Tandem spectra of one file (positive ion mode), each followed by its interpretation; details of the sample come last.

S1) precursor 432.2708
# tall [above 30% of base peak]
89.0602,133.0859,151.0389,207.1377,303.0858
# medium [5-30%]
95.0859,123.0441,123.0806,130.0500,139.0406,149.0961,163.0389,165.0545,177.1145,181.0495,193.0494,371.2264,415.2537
Low-mass fragments fit 149.0961 C10H13O+, 133.0859 C6H13O3+, 130.0500 C5H8NO3+, 123.0441 C7H7O2+, 95.0859 C7H11+, 89.0602 C4H9O2+. Commonly read as 133.0859 (polyethylene glycol unit), 89.0602 (polyethylene glycol unit), though other structures fit. No formula scored well. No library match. Observed at 2.0 min.

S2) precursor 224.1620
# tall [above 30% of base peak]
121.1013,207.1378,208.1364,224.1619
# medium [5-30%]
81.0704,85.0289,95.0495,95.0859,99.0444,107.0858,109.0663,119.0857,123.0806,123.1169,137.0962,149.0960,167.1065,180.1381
The ion is C11H23NNaO2+. Class: Fatty Acyls. Another ion of the same compound would help confirm this. Observed at 3.5 min.
Peaks: m/z 81.0704 C6H9+ | m/z 85.0289 C4H5O2+ | m/z 95.0495 C6H7O+ | m/z 95.0859 C7H11+ | m/z 99.0444 C5H7O2+ | m/z 107.0858 C8H11+ | m/z 119.0857 C9H11+ | m/z 121.1013 C9H13+ | m/z 123.1169 C9H15+ | m/z 137.0962 C9H13O+ (C2H10NNaO lost) | m/z 224.1619 precursor

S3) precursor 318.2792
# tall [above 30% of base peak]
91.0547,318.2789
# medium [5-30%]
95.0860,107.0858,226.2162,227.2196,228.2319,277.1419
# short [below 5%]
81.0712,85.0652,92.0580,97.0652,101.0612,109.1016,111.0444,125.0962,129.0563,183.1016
C21H36NO+; most likely C21H36NO as [M]+. No structure assigned. Class: Benzene and substituted derivatives. Observed at 4.3 min.
Peaks: m/z 85.0652 C5H9O+ | m/z 91.0547 C7H7+ | m/z 95.0860 C7H11+ | m/z 97.0652 C6H9O+ | m/z 107.0858 C8H11+ | m/z 109.1016 C8H13+ | m/z 226.2162 C14H28NO+ (C7H8 lost) | m/z 228.2319 C14H30NO+ (C7H6 lost) | m/z 318.2789 precursor
Ranked candidates for C21H36NO [M]+: CC(=O)CCCCCCCCCC[N+](C)(C)Cc1ccccc1 (in silico): 0.20 | benzyl-dodecanoyl-dimethylazanium, CCCCCCCCCCCC(=O)[N+](C)(C)Cc1ccccc1: 0.03 | not listed: 0.77

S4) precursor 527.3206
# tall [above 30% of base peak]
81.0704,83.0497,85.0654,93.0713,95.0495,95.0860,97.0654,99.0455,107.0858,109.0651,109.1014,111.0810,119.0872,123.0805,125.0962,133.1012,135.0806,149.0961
Tentative composition C28H47O9+. Another ion of the same compound would help confirm this. Observed at 4.3 min.
Peaks: m/z 81.0704 C6H9+ | m/z 83.0497 C5H7O+ | m/z 85.0654 C5H9O+ | m/z 95.0495 C6H7O+ | m/z 95.0860 C7H11+ | m/z 97.0654 C6H9O+ | m/z 107.0858 C8H11+ | m/z 109.0651 C7H9O+ | m/z 109.1014 C8H13+ | m/z 111.0810 C7H11O+ | m/z 133.1012 C10H13+ | m/z 135.0806 C9H11O+ | m/z 149.0961 C10H13O+

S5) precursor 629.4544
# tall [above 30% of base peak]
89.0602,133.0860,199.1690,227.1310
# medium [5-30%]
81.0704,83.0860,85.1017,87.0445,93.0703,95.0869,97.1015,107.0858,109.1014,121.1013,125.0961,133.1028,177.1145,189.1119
Low-mass fragments fit 133.0860 C6H13O3+, 121.1013 C9H13+, 109.1014 C8H13+, 107.0858 C8H11+, 97.1015 C7H13+, 93.0703 C7H9+, 89.0602 C4H9O2+, 87.0445 C4H7O2+, 85.1017 C6H13+, 83.0860 C6H11+, 81.0704 C6H9+. Commonly read as 133.0860 (polyethylene glycol unit), 89.0602 (polyethylene glycol unit), though other structures fit. No formula scored well. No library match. Observed at 5.1 min.

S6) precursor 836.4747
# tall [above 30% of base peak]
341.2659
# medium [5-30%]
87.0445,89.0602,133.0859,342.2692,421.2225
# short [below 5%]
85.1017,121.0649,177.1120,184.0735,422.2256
Low-mass fragments fit 133.0859 C6H13O3+, 89.0602 C4H9O2+, 87.0445 C4H7O2+. Commonly read as 89.0602 (polyethylene glycol unit), though other structures fit. No formula scored well. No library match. Observed at 5.2 min.

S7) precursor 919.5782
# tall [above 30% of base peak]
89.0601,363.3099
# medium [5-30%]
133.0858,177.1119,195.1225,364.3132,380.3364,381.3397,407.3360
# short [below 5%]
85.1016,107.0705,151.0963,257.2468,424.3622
Low-mass fragments fit 133.0858 C6H13O3+, 89.0601 C4H9O2+. Commonly read as 133.0858 (polyethylene glycol unit), 89.0601 (polyethylene glycol unit), though other structures fit. No formula scored well. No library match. Observed at 5.3 min.

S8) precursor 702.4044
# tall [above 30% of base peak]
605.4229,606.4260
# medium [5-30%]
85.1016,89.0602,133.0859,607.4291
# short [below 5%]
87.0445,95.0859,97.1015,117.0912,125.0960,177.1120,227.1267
Tentative composition C30H65NNaO13S+. Another ion of the same compound would help confirm this. Observed at 5.4 min.
Peaks: m/z 85.1016 C6H13+ | m/z 87.0445 C4H7O2+ | m/z 89.0602 C4H9O2+ | m/z 133.0859 C6H13O3+ | m/z 177.1120 C8H17O4+ | m/z 605.4229 C30H62NaO10+ (H3NO3S lost)

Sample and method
Listed for the study as a whole: Homo sapiens, environmental samples
MS platform: Orbitrap (Q-Exactive)
Study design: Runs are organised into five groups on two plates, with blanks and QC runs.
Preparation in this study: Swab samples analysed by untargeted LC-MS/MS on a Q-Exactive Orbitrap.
Material: swab
MassIVE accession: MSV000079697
